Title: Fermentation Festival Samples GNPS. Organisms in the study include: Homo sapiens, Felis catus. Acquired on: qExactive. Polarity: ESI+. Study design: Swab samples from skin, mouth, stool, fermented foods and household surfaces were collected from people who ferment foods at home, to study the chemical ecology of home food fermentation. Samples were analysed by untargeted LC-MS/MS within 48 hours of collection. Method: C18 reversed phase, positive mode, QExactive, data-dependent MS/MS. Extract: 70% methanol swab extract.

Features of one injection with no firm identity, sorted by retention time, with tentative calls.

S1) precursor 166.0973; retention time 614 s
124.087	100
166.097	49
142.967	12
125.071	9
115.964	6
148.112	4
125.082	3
Low-mass fragments fit 125.071 C6H9N2O+, 124.087 C6H10N3+. No formula scored well. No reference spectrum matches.

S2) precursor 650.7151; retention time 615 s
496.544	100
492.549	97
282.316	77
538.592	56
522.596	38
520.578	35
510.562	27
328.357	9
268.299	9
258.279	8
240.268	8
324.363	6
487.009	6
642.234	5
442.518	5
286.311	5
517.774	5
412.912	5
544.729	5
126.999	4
No formula scored well. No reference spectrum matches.

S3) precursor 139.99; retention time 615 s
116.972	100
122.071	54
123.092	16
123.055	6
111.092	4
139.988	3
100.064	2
No formula scored well. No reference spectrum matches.

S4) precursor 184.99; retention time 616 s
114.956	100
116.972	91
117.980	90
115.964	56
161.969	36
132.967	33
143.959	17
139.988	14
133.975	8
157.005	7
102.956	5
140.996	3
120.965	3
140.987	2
Reads as inorganic or metal-containing ion.

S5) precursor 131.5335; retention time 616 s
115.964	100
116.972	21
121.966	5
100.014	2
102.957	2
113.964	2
Reads as inorganic or metal-containing ion.

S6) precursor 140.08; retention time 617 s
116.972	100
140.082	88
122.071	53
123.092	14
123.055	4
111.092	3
Low-mass fragments fit 122.071 C6H8N3+. No formula scored well. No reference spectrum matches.

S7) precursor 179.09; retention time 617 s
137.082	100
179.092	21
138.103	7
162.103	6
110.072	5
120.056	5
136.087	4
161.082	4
Low-mass fragments fit 137.082 C6H9N4+. No formula scored well. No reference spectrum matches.

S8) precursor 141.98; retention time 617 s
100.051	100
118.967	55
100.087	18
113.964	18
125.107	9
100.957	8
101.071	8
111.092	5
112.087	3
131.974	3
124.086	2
No formula scored well. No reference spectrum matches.
